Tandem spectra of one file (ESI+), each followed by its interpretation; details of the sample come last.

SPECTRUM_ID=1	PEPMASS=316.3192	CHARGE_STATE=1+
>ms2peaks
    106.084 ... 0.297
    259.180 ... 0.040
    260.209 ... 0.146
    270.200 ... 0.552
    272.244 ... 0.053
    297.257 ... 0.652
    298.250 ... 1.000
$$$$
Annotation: Ion formula probably C19H42NO2+. This scan alone may not settle the call. tR 26.0 min.

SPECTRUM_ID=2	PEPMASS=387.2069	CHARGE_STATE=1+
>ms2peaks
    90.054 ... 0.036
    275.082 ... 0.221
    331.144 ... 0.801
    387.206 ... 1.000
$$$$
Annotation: Fragment formulas: 331.144 C20H24ClO2+, 275.082 C16H16ClO2+. [M+H]+ of C24H31ClO2, probably CC(C)(C)C1=CC(=C2C=C(C(C)(C)C)C(=O)C(C(C)(C)C)=C2)C=C(Cl)C1=O. Estimated probability 0.70. tR 25.8 min.
Ranked candidates for C24H31ClO2 [M+H]+: CC(C)(C)C1=CC(=C2C=C(C(C)(C)C)C(=O)C(C(C)(C)C)=C2)C=C(Cl)C1=O 0.70; other 0.30

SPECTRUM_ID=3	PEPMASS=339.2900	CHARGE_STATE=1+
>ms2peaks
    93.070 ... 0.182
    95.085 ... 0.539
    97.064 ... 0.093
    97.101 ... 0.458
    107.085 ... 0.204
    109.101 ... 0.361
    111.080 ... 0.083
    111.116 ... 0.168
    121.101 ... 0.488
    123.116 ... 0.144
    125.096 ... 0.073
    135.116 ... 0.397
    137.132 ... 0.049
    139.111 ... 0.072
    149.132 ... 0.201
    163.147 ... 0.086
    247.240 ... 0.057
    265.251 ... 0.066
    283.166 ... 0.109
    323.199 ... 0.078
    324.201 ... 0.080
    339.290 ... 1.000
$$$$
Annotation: By mass alone: 135.116 C10H15+, 121.101 C9H13+, 109.101 C8H13+, 97.101 C7H13+, 95.085 C7H11+. tR 26.3 min.

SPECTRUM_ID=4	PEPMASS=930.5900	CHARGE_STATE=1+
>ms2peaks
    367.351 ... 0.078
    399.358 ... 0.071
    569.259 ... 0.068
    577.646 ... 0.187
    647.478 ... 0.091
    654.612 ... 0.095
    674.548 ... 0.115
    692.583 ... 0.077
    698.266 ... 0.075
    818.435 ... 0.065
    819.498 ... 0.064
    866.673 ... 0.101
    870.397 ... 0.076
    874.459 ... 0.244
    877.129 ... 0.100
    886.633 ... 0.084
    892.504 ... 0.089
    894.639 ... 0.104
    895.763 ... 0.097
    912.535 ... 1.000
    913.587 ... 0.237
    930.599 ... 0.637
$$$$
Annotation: Ion formula probably C49H87NO13P+. The selected precursor is its M+2 isotope peak. tR 26.1 min.

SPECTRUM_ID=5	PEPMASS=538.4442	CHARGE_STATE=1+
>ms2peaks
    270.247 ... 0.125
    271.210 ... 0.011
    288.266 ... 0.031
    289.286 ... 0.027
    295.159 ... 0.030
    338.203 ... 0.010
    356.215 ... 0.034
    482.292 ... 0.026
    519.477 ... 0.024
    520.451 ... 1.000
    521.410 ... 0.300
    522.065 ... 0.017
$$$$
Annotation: Ion formula probably C32H60NO5+. This scan alone may not settle the call. tR 25.6 min.

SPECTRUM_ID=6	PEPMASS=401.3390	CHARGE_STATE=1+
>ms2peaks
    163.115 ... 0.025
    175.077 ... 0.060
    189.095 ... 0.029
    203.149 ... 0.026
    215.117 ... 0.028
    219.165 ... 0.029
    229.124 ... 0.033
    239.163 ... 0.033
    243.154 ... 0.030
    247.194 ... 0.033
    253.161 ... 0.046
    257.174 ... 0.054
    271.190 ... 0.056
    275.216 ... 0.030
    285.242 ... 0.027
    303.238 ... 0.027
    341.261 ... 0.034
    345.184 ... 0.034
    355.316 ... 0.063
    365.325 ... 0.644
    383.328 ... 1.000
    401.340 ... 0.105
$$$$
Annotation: Ion C27H45O2+, likely [M+H]+ of C27H44O2; structure open. Likely class: Steroids and steroid derivatives. Estimated probability 0.85. tR 26.1 min.
Ranked candidates for C27H44O2 [M+H]+: cholesta-5,7-dien-3beta,25-diol, CC(CCCC(C)(C)O)C1CCC2C3=CC=C4CC(O)CCC4(C)C3CCC21C 0.09; Cholesta-5,7-diene-1,3-diol, CC(C)CCCC(C)C1CCC2C3=CC=C4CC(O)CC(O)C4(C)C3CCC21C 0.08; cholesta-5,7-dien-3beta,24S-diol, CC(C)C(O)CCC(C)C1CCC2C3=CC=C4CC(O)CCC4(C)C3CCC21C 0.05; other 0.78

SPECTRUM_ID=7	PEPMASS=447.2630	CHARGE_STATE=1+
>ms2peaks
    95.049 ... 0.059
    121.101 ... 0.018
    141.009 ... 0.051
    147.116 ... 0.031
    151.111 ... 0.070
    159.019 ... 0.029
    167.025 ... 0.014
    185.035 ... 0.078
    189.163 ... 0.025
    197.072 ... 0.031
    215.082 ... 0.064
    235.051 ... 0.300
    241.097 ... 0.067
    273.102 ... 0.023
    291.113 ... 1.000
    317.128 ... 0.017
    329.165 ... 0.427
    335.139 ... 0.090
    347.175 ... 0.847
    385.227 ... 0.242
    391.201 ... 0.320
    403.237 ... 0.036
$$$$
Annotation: Peaks explained: 391.201 C22H32O4P+, 347.175 C20H28O3P+, 335.139 C18H24O4P+, 291.113 C16H20O3P+, 235.051 C12H12O3P+, 185.035 C8H10O3P+. Ion formula probably C26H40O4P+. Estimated probability 0.56. tR 26.1 min.

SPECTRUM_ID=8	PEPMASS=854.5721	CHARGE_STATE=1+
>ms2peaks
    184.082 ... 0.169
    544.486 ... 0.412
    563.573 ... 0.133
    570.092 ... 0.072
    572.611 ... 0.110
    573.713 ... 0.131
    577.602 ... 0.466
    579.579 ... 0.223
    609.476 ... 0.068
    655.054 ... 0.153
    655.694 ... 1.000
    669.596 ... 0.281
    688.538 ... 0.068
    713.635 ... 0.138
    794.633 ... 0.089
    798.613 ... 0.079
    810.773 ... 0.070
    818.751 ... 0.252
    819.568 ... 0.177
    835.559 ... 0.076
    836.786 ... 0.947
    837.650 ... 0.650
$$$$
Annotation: Ion formula probably C43H85NO13P+. This scan alone may not settle the call. Much of the strong signal is not assigned to this ion. tR 25.8 min.

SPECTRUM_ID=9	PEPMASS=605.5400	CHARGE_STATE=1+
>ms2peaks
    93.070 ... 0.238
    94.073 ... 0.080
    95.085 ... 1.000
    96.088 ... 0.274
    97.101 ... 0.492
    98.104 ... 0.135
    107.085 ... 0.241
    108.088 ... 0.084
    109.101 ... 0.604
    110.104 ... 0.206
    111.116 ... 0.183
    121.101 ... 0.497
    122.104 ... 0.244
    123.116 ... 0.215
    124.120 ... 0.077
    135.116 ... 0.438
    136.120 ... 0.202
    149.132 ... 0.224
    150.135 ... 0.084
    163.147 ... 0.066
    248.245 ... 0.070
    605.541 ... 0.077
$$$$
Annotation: By mass alone: 135.116 C10H15+, 121.101 C9H13+, 109.101 C8H13+, 97.101 C7H13+, 95.085 C7H11+. tR 26.1 min.

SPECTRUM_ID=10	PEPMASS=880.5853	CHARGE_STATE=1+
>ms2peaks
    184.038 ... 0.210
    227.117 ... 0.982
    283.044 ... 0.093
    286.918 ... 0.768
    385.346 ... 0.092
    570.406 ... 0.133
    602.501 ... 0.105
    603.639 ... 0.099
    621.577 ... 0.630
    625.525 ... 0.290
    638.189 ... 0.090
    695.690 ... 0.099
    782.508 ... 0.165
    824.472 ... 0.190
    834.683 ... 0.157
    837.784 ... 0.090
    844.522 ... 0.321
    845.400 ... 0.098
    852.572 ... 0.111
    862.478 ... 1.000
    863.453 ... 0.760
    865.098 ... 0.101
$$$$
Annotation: Ion formula probably C45H87NO13P+. This scan alone may not settle the call. Much of the strong signal is not assigned to this ion. tR 25.9 min.

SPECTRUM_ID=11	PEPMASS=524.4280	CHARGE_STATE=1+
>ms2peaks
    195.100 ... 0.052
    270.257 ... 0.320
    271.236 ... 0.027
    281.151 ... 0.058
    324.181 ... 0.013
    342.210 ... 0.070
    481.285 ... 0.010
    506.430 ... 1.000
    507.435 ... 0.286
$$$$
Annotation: The ion is C31H58NO5+. This scan alone may not settle the call. tR 26.0 min.

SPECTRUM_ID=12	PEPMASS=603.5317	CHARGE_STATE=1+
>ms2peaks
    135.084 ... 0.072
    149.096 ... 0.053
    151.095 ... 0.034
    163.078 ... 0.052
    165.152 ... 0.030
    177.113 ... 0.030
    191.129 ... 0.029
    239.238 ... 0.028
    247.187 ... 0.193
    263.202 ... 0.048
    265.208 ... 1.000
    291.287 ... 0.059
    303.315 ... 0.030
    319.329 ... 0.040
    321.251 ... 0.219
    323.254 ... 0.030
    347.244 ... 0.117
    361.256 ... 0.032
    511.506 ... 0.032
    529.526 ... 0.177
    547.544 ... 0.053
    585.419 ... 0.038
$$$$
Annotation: The ion is C39H71O4+. This scan alone may not settle the call. Much of the strong signal is not assigned to this ion. tR 26.3 min.

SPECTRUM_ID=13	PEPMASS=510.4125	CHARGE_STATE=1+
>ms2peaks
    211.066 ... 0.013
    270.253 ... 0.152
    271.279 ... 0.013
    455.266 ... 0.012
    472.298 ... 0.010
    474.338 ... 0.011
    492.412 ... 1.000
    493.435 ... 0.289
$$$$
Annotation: Ion formula probably C30H56NO5+. This scan alone may not settle the call. Much of the strong signal is not assigned to this ion. tR 26.1 min.

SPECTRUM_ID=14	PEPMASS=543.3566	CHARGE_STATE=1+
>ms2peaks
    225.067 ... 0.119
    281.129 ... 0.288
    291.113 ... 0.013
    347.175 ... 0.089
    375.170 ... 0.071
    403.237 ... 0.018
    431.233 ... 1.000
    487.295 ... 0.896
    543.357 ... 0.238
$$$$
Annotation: Ion C33H52O4P+, likely [M+H]+ of C33H51O4P; structure open. Estimated probability 0.90. tR 26.3 min.

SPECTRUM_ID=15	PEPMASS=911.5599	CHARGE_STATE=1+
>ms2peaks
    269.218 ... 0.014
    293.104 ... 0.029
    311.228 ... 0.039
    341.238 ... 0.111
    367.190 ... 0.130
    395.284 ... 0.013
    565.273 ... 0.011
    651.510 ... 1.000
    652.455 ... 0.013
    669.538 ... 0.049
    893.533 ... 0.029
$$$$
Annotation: Ion formula probably C49H84O13P+. Estimated probability 0.54. tR 26.0 min.

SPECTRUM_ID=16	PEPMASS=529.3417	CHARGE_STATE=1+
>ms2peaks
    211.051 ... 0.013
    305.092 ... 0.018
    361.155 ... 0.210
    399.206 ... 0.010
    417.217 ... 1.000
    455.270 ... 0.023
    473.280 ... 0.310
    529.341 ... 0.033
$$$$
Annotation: Ion formula probably C32H50O4P+. Estimated probability 0.52. tR 26.3 min.

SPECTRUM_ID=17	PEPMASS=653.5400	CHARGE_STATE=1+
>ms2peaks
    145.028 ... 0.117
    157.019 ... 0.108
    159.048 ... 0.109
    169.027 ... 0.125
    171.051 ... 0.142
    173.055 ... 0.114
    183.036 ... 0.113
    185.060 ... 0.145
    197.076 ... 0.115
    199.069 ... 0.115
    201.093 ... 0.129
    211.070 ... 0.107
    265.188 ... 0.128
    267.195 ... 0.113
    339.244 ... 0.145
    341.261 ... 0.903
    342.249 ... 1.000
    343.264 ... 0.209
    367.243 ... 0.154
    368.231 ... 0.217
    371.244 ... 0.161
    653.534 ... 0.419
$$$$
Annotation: By mass alone: 173.055 C6H9N2O4+. tR 26.0 min.

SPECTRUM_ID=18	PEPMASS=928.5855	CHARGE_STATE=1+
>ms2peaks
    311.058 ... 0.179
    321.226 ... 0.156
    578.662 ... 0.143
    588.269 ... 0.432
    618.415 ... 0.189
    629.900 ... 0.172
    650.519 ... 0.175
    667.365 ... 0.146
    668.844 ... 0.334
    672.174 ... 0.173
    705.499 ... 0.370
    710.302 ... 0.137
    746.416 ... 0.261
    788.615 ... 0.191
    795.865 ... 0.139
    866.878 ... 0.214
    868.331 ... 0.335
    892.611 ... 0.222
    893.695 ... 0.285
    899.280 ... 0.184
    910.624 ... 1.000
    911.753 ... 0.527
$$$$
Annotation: Peaks explained: 650.519 C35H72NO9+, 321.226 C16H33O6+. Ion formula probably C49H87NO13P+. Much of the strong signal is not assigned to this ion. tR 25.9 min.

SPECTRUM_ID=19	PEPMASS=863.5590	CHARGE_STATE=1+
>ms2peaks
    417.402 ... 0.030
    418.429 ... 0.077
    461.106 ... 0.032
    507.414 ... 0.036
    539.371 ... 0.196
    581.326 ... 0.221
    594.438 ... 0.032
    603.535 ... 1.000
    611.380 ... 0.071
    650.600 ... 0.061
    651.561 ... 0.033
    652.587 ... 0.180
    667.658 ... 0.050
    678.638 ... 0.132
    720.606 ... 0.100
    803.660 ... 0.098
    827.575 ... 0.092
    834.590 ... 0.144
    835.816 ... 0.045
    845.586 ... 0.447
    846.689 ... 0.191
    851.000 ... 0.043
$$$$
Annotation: Assigned ions: 603.535 C39H71O4+, 581.326 C24H54O13P+. Ion C45H84O13P+, likely [M+H]+ of C45H83O13P; structure open. Estimated probability 0.75. tR 26.0 min.

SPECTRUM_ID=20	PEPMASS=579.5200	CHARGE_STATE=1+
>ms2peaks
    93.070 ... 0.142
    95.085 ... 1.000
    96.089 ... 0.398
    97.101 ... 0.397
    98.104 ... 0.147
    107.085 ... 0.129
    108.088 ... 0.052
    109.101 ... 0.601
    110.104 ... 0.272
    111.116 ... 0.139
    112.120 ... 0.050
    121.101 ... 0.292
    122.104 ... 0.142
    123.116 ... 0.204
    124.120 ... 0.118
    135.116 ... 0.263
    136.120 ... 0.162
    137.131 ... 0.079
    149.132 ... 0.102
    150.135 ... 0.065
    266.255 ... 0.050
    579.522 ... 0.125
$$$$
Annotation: By mass alone: 135.116 C10H15+, 121.101 C9H13+, 109.101 C8H13+, 97.101 C7H13+, 95.085 C7H11+. tR 25.9 min.

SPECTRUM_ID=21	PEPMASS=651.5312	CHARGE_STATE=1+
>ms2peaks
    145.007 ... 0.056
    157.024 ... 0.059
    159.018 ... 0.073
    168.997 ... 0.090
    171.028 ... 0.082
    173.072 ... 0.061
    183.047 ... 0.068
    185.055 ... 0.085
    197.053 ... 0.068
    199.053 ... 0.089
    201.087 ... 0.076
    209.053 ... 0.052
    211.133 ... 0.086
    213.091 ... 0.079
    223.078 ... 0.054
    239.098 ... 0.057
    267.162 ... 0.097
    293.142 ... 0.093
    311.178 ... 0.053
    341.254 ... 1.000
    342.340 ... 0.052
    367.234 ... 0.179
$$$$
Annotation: The ion is C43H71O4+. This scan alone may not settle the call. Much of the strong signal is not assigned to this ion. tR 25.9 min.

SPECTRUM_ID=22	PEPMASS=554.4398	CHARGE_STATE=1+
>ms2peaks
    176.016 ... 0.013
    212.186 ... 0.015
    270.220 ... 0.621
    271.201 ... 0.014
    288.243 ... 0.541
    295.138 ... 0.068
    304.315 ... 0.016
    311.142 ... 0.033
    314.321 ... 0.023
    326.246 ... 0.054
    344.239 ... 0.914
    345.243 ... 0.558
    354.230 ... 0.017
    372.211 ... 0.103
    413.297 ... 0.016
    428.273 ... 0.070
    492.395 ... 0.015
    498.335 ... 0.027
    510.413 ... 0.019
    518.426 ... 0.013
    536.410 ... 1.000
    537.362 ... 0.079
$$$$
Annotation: Ion formula probably C32H60NO6+. This scan alone may not settle the call. tR 25.8 min.

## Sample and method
Source: Homo sapiens
Acquired on: LTQ Orbitrap Velos
Preparation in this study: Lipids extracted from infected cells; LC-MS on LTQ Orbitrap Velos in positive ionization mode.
Treatment: icSARS-CoV delta ORF6 mutant infection
Material: cells
Strain: 2B4
Dose: MOI 5
Time: 60 h post-infection
Method: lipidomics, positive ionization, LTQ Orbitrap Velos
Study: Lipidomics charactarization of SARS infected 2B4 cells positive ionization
